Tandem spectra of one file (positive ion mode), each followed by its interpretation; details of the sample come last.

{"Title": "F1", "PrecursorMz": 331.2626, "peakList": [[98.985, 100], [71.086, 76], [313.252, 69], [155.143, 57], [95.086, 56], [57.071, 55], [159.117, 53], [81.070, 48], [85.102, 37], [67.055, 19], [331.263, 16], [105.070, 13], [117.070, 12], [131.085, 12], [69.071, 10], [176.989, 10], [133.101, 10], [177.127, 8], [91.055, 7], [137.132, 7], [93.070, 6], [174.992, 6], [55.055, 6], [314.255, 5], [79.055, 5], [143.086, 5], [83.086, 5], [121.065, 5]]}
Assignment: The ion is C22H35O2+. Collision energy 27.5.
Peak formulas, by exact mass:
55.055 C4H7+
57.071 C4H9+
67.055 C5H7+
69.071 C5H9+
71.086 C5H11+
79.055 C6H7+
81.070 C6H9+
83.086 C6H11+
85.102 C6H13+
91.055 C7H7+
93.070 C7H9+
95.086 C7H11+
105.070 C8H9+
117.070 C9H9+
121.065 C8H9O+
131.085 C10H11+
133.101 C10H13+
137.132 C10H17+
143.086 C11H11+
155.143 C10H19O+
159.117 C12H15+
177.127 C12H17O+
313.252 C22H33O+
331.263 C22H35O2+ (precursor)

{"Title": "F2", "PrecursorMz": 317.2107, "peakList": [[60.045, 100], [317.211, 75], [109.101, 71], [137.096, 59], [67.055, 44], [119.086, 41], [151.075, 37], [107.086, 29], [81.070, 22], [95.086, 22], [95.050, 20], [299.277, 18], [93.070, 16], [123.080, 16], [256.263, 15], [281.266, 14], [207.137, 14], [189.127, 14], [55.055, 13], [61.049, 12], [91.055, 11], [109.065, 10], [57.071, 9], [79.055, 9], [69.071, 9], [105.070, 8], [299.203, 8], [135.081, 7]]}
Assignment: Likely formula C20H28O3 ([M+H]+, ion C20H29O3+). Collision energy 27.5.
Peak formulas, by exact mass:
55.055 C4H7+
57.071 C4H9+
67.055 C5H7+
69.071 C5H9+
79.055 C6H7+
81.070 C6H9+
91.055 C7H7+
93.070 C7H9+
95.050 C6H7O+
95.086 C7H11+
105.070 C8H9+
107.086 C8H11+
109.065 C7H9O+
109.101 C8H13+
119.086 C9H11+
123.080 C8H11O+
135.081 C9H11O+
137.096 C9H13O+
151.075 C9H11O2+
189.127 C13H17O+
207.137 C13H19O2+
317.211 C20H29O3+ (precursor)
Structure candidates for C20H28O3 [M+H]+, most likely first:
0.08 hydroxyretinoate, CC(C=CC1=C(C)C(O)CCC1(C)C)=CC=CC(C)=CC(=O)O
0.07 CC=CCC1C(=O)C=C(OC(=O)C2C(C=C(C)C)C2(C)C)C1C
0.85 something else

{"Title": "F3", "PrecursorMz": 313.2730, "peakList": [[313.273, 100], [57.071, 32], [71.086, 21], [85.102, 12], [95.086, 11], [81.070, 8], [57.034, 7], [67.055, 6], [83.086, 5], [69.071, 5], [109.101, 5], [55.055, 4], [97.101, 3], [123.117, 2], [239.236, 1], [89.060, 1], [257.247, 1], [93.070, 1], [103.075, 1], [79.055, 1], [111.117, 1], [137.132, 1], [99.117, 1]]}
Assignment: Probably MG 16:0, C19H38O4, as [M+H-H2O]+. Collision energy 27.5.
Peak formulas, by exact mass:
55.055 C4H7+
57.034 C3H5O+
57.071 C4H9+
67.055 C5H7+
69.071 C5H9+
71.086 C5H11+
81.070 C6H9+
83.086 C6H11+
85.102 C6H13+
95.086 C7H11+
97.101 C7H13+
109.101 C8H13+
123.117 C9H15+
239.236 C16H31O+
313.273 C19H37O3+ (precursor)

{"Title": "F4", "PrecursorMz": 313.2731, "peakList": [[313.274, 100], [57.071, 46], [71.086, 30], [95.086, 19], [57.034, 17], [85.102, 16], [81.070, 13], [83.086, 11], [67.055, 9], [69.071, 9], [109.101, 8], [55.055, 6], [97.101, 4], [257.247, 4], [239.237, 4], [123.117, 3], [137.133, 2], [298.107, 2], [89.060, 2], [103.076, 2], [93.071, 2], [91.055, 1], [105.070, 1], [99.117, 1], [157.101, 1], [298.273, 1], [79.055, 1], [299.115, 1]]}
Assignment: Tentatively the lipid MG 16:0 (C19H38O4, [M+H-H2O]+). Collision energy 27.5.
Peak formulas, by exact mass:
55.055 C4H7+
57.034 C3H5O+
57.071 C4H9+
67.055 C5H7+
69.071 C5H9+
71.086 C5H11+
81.070 C6H9+
83.086 C6H11+
85.102 C6H13+
95.086 C7H11+
97.101 C7H13+
103.076 C5H11O2+
109.101 C8H13+
123.117 C9H15+
137.133 C10H17+
239.237 C16H31O+
257.247 C16H33O2+
313.274 C19H37O3+ (precursor)

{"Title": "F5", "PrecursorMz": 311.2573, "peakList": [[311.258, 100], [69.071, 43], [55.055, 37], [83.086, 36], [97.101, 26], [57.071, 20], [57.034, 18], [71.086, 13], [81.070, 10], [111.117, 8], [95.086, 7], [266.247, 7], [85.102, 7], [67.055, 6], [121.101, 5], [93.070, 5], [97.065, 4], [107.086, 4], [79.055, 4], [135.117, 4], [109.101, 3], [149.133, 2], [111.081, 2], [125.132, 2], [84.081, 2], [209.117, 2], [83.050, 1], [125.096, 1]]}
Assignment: Tentatively the lipid MG 16:1 (C19H36O4, [M+H-H2O]+). Collision energy 27.5.
Peak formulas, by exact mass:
55.055 C4H7+
57.034 C3H5O+
57.071 C4H9+
67.055 C5H7+
69.071 C5H9+
71.086 C5H11+
79.055 C6H7+
81.070 C6H9+
83.086 C6H11+
85.102 C6H13+
93.070 C7H9+
95.086 C7H11+
97.065 C6H9O+
97.101 C7H13+
107.086 C8H11+
109.101 C8H13+
111.081 C7H11O+
111.117 C8H15+
121.101 C9H13+
125.132 C9H17+
135.117 C10H15+
149.133 C11H17+
311.258 C19H35O3+ (precursor)

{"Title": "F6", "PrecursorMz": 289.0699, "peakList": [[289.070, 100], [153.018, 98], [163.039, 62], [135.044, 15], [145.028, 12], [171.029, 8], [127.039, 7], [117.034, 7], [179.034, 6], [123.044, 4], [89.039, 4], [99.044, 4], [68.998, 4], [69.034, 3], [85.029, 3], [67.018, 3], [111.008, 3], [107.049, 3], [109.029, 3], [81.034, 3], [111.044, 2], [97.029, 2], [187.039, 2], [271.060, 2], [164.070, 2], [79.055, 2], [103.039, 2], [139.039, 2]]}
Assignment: Likely Eriodictyol, O=C1CC(c2ccc(O)c(O)c2)Oc2cc(O)cc(O)c21 or a close isomer (C15H12O6, [M+H]+). Collision energy 27.5.
Peak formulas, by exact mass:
117.034 C8H5O+
123.044 C7H7O2+
127.039 C6H7O3+
135.044 C8H7O2+
145.028 C9H5O2+
153.018 C7H5O4+
163.039 C9H7O3+
171.029 C7H7O5+
179.034 C9H7O4+
289.070 C15H13O6+ (precursor)
Structure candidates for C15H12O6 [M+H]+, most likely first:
0.46 Eriodictyol, O=C1CC(c2ccc(O)c(O)c2)Oc2cc(O)cc(O)c21
0.22 2',3,4,4',6'-pentahydroxychalcone, O=C(C=Cc1ccc(O)c(O)c1)c1c(O)cc(O)cc1O
0.32 something else

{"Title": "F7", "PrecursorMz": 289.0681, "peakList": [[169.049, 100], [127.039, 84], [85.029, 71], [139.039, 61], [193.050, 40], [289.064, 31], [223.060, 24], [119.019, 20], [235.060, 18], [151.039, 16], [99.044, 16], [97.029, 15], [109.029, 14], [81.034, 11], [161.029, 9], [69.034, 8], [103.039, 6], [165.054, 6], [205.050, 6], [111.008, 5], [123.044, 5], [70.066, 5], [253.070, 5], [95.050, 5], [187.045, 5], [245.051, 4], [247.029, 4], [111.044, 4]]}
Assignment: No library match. Tentative formulas, best first: C13H14NaO6+ (score 0.24, explains 89%); C13H12F3O4+ (score 0.10, explains 79%). Fragments with one fitting formula: 139.039 C7H7O3+, 127.039 C6H7O3+, 123.044 C7H7O2+, 111.008 C5H3O3+, 109.029 C6H5O2+, 103.039 C4H7O3+, 99.044 C5H7O2+, 97.029 C5H5O2+, 85.029 C4H5O2+, 81.034 C5H5O+, 70.066 C4H8N+, 69.034 C4H5O+. Collision energy 27.5.

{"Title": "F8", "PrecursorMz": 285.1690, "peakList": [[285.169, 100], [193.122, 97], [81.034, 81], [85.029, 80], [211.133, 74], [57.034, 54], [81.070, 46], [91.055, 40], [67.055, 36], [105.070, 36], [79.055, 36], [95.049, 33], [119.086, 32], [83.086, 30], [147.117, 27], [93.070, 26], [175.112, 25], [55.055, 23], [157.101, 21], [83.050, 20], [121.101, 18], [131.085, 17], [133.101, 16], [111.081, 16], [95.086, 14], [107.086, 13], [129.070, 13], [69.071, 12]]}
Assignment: Likely formula C15H24O5 ([M+H]+, ion C15H25O5+). Collision energy 27.5.
Peak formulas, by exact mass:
55.055 C4H7+
57.034 C3H5O+
67.055 C5H7+
69.071 C5H9+
79.055 C6H7+
81.034 C5H5O+
81.070 C6H9+
83.050 C5H7O+
83.086 C6H11+
85.029 C4H5O2+
91.055 C7H7+
93.070 C7H9+
95.049 C6H7O+
95.086 C7H11+
105.070 C8H9+
107.086 C8H11+
111.081 C7H11O+
119.086 C9H11+
121.101 C9H13+
129.070 C10H9+
131.085 C10H11+
133.101 C10H13+
147.117 C11H15+
157.101 C12H13+
175.112 C12H15O+
193.122 C12H17O2+
211.133 C12H19O3+
285.169 C15H25O5+ (precursor)
Structure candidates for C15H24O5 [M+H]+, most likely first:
0.11 O=C(CCCCCCCc1ccco1)OCC(O)CO (in silico)
0.10 CCC=CCC1C(=O)CCC1CC(=O)OCC(O)CO
0.79 something else

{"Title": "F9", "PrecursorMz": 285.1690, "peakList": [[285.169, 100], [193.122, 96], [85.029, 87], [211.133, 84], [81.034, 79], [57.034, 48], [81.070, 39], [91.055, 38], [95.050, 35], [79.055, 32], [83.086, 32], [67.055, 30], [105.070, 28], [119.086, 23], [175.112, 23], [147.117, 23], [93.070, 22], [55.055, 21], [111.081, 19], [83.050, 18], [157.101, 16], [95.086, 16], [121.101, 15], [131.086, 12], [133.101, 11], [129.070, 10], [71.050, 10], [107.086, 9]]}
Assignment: Likely formula C15H24O5 ([M+H]+, ion C15H25O5+). Likely class: Fatty Acyls. Collision energy 27.5.
Peak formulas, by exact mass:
55.055 C4H7+
57.034 C3H5O+
67.055 C5H7+
71.050 C4H7O+
79.055 C6H7+
81.034 C5H5O+
81.070 C6H9+
83.050 C5H7O+
83.086 C6H11+
85.029 C4H5O2+
91.055 C7H7+
93.070 C7H9+
95.050 C6H7O+
95.086 C7H11+
105.070 C8H9+
107.086 C8H11+
111.081 C7H11O+
119.086 C9H11+
121.101 C9H13+
129.070 C10H9+
131.086 C10H11+
133.101 C10H13+
147.117 C11H15+
157.101 C12H13+
175.112 C12H15O+
193.122 C12H17O2+
211.133 C12H19O3+
285.169 C15H25O5+ (precursor)
Structure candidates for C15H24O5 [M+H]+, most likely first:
0.11 O=C(CCCCCCCc1ccco1)OCC(O)CO (in silico)
0.10 CCC=CCC1C(=O)CCC1CC(=O)OCC(O)CO
0.79 something else

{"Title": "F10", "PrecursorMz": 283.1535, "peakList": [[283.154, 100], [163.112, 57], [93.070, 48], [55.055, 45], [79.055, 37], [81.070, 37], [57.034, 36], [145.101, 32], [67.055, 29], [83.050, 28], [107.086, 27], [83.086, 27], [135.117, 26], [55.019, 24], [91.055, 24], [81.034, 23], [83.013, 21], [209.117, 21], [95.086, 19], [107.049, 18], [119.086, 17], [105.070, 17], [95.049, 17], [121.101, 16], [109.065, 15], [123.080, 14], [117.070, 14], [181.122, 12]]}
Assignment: Likely formula C15H22O5 ([M+H]+, ion C15H23O5+). Collision energy 27.5.
Peak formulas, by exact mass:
55.019 C3H3O+
55.055 C4H7+
57.034 C3H5O+
67.055 C5H7+
79.055 C6H7+
81.034 C5H5O+
81.070 C6H9+
83.013 C4H3O2+
83.050 C5H7O+
83.086 C6H11+
91.055 C7H7+
93.070 C7H9+
95.049 C6H7O+
95.086 C7H11+
105.070 C8H9+
107.049 C7H7O+
107.086 C8H11+
109.065 C7H9O+
117.070 C9H9+
119.086 C9H11+
121.101 C9H13+
123.080 C8H11O+
135.117 C10H15+
145.101 C11H13+
163.112 C11H15O+
181.122 C11H17O2+
209.117 C12H17O3+
283.154 C15H23O5+ (precursor)

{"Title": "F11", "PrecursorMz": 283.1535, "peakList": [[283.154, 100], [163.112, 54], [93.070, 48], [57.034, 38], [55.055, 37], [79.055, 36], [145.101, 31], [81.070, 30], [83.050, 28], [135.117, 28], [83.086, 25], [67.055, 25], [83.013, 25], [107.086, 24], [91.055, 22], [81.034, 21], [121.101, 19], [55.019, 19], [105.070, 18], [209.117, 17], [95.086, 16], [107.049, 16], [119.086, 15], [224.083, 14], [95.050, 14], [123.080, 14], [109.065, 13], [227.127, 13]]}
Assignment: Likely formula C15H22O5 ([M+H]+, ion C15H23O5+). Collision energy 27.5.
Peak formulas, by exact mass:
55.019 C3H3O+
55.055 C4H7+
57.034 C3H5O+
67.055 C5H7+
79.055 C6H7+
81.034 C5H5O+
81.070 C6H9+
83.013 C4H3O2+
83.050 C5H7O+
83.086 C6H11+
91.055 C7H7+
93.070 C7H9+
95.050 C6H7O+
95.086 C7H11+
105.070 C8H9+
107.049 C7H7O+
107.086 C8H11+
109.065 C7H9O+
119.086 C9H11+
121.101 C9H13+
123.080 C8H11O+
135.117 C10H15+
145.101 C11H13+
163.112 C11H15O+
209.117 C12H17O3+
227.127 C12H19O4+
283.154 C15H23O5+ (precursor)

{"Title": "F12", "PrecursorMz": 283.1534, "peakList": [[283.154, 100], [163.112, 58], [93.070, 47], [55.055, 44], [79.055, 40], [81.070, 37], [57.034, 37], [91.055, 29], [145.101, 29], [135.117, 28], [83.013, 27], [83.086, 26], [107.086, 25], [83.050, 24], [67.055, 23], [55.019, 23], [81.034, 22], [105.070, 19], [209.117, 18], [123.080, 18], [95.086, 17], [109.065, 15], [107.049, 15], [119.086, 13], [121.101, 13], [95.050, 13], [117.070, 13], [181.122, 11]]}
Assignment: Likely formula C15H22O5 ([M+H]+, ion C15H23O5+). Collision energy 27.5.
Peak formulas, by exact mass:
55.019 C3H3O+
55.055 C4H7+
57.034 C3H5O+
67.055 C5H7+
79.055 C6H7+
81.034 C5H5O+
81.070 C6H9+
83.013 C4H3O2+
83.050 C5H7O+
83.086 C6H11+
91.055 C7H7+
93.070 C7H9+
95.050 C6H7O+
95.086 C7H11+
105.070 C8H9+
107.049 C7H7O+
107.086 C8H11+
109.065 C7H9O+
117.070 C9H9+
119.086 C9H11+
121.101 C9H13+
123.080 C8H11O+
135.117 C10H15+
145.101 C11H13+
163.112 C11H15O+
181.122 C11H17O2+
209.117 C12H17O3+
283.154 C15H23O5+ (precursor)

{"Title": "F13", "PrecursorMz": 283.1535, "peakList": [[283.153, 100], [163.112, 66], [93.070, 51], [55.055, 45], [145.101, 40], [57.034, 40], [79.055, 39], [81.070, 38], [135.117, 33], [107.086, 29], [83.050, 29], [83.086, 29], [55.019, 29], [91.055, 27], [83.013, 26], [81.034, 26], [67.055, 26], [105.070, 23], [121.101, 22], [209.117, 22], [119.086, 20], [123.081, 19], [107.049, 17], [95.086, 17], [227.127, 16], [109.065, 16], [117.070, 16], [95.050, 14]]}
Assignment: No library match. No formula scored well. Mass differences fit C6H10O5 to 121.101. Fragments with one fitting formula: 145.101 C11H13+, 135.117 C10H15+, 123.081 C8H11O+, 121.101 C9H13+, 119.086 C9H11+, 117.070 C9H9+, 109.065 C7H9O+, 107.086 C8H11+, 107.049 C7H7O+, 105.070 C8H9+, 95.086 C7H11+, 95.050 C6H7O+, 93.070 C7H9+, 91.055 C7H7+, 83.086 C6H11+, 83.050 C5H7O+, 83.013 C4H3O2+, 81.070 C6H9+, 81.034 C5H5O+, 79.055 C6H7+, 67.055 C5H7+. Possible markers: 91.055 (benzyl or tropylium). Collision energy 27.5.

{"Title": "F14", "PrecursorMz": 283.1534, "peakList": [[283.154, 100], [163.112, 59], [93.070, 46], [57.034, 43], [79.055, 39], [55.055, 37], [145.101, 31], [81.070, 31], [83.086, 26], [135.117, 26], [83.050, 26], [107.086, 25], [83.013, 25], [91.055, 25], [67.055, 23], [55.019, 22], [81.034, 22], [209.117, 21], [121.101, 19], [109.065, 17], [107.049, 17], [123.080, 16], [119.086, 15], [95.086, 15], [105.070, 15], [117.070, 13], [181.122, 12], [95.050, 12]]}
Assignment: Likely formula C15H22O5 ([M+H]+, ion C15H23O5+). Collision energy 27.5.
Peak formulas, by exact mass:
55.019 C3H3O+
55.055 C4H7+
57.034 C3H5O+
67.055 C5H7+
79.055 C6H7+
81.034 C5H5O+
81.070 C6H9+
83.013 C4H3O2+
83.050 C5H7O+
83.086 C6H11+
91.055 C7H7+
93.070 C7H9+
95.050 C6H7O+
95.086 C7H11+
105.070 C8H9+
107.049 C7H7O+
107.086 C8H11+
109.065 C7H9O+
117.070 C9H9+
119.086 C9H11+
121.101 C9H13+
123.080 C8H11O+
135.117 C10H15+
145.101 C11H13+
163.112 C11H15O+
181.122 C11H17O2+
209.117 C12H17O3+
283.154 C15H23O5+ (precursor)

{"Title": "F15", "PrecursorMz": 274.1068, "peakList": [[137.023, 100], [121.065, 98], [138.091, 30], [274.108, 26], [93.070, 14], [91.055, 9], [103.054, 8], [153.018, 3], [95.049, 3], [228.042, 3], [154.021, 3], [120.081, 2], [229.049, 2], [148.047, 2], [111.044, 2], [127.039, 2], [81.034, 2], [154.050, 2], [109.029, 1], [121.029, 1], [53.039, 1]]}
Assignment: Tentatively 2,5-dihydroxy-N-[2-(4-hydroxyphenyl)ethyl]benzamide, O=C(NCCc1ccc(O)cc1)c1cc(O)ccc1O or a related isomer (C15H15NO4, [M+H]+). Collision energy 27.5.
Peak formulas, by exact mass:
91.055 C7H7+
93.070 C7H9+
103.054 C8H7+
121.065 C8H9O+
137.023 C7H5O3+
138.091 C8H12NO+
274.108 C15H16NO4+ (precursor)
Structure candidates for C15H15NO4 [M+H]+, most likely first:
0.23 2,5-dihydroxy-N-[2-(4-hydroxyphenyl)ethyl]benzamide, O=C(NCCc1ccc(O)cc1)c1cc(O)ccc1O
0.09 3,4-dihydroxy-N-(4-hydroxyphenethyl)benzamide, O=C(NCCc1ccc(O)cc1)c1ccc(O)c(O)c1
0.08 2,3-dihydroxy-N-[2-(4-hydroxyphenyl)ethyl]benzamide, O=C(NCCc1ccc(O)cc1)c1cccc(O)c1O
0.60 something else

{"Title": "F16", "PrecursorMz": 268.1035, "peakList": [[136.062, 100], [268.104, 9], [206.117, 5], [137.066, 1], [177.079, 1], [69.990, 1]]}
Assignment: Tentatively Adenosine, Nc1ncnc2c1ncn2C1OC(CO)C(O)C1O or a related isomer (C10H13N5O4, [M+H]+). Collision energy 27.5.
Peak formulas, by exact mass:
136.062 C5H6N5+
268.104 C10H14N5O4+ (precursor)
Structure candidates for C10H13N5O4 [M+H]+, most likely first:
0.36 Adenosine, Nc1ncnc2c1ncn2C1OC(CO)C(O)C1O
0.08 2-(6-aminopurin-9-yl)-5-methoxyoxolane-3,4-diol, COC1OC(n2cnc3c(N)ncnc32)C(O)C1O
0.05 2-(hydroxymethyl)-5-(2-imino-1H-purin-9-yl)oxolane-3,4-diol, N=c1nc2c(c[nH]1)ncn2C1OC(CO)C(O)C1O
0.51 something else

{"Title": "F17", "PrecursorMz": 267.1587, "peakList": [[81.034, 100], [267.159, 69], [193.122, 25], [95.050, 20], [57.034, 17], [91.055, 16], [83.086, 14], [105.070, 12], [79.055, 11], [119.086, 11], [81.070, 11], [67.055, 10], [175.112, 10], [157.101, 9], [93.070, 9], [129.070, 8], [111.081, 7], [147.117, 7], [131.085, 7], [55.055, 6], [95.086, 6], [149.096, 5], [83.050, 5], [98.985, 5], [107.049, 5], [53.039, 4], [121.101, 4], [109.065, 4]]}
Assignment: Likely formula C15H22O4 ([M+H]+, ion C15H23O4+). Collision energy 27.5.
Peak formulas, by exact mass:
53.039 C4H5+
55.055 C4H7+
57.034 C3H5O+
67.055 C5H7+
79.055 C6H7+
81.034 C5H5O+
81.070 C6H9+
83.050 C5H7O+
83.086 C6H11+
91.055 C7H7+
93.070 C7H9+
95.050 C6H7O+
95.086 C7H11+
105.070 C8H9+
107.049 C7H7O+
109.065 C7H9O+
111.081 C7H11O+
119.086 C9H11+
121.101 C9H13+
129.070 C10H9+
131.085 C10H11+
147.117 C11H15+
149.096 C10H13O+
157.101 C12H13+
175.112 C12H15O+
193.122 C12H17O2+
267.159 C15H23O4+ (precursor)
Structure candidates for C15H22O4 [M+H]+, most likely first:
0.14 O=C(CCCCCCCc1ccco1)OCC1CO1 (in silico)
0.86 something else

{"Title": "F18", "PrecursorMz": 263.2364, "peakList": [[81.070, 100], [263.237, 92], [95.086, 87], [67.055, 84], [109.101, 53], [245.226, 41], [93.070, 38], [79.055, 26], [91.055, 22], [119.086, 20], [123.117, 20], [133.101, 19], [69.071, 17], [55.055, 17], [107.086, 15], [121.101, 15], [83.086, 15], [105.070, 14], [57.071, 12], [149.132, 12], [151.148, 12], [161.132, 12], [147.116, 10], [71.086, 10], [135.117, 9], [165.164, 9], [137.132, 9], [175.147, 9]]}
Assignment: The ion is C18H31O+. Likely class: Fatty Acyls. Collision energy 27.5.
Peak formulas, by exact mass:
55.055 C4H7+
57.071 C4H9+
67.055 C5H7+
69.071 C5H9+
71.086 C5H11+
79.055 C6H7+
81.070 C6H9+
83.086 C6H11+
91.055 C7H7+
93.070 C7H9+
95.086 C7H11+
105.070 C8H9+
107.086 C8H11+
109.101 C8H13+
119.086 C9H11+
121.101 C9H13+
123.117 C9H15+
133.101 C10H13+
135.117 C10H15+
137.132 C10H17+
147.116 C11H15+
149.132 C11H17+
151.148 C11H19+
161.132 C12H17+
165.164 C12H21+
175.147 C13H19+
245.226 C18H29+
263.237 C18H31O+ (precursor)

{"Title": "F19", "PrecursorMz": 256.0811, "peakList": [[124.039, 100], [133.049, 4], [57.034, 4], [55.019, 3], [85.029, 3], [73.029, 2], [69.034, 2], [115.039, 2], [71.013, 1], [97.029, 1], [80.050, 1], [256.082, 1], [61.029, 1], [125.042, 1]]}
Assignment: Likely ribosylnicotinic acid, O=C([O-])c1ccc[n+](C2OC(CO)C(O)C2O)c1 (C11H14NO6, [M]+). Collision energy 27.5.
Peak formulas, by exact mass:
124.039 C6H6NO2+
133.049 C5H9O4+
256.082 C11H14NO6+ (precursor)
Structure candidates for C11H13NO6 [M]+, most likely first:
0.83 ribosylnicotinic acid, O=C([O-])c1ccc[n+](C2OC(CO)C(O)C2O)c1
0.17 something else

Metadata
Study organism: Houttuynia cordata
Acquired on: Q Exactive
Data set: Reference metabolome of Houttuynia cordata, several tissues, redundant spectra removed
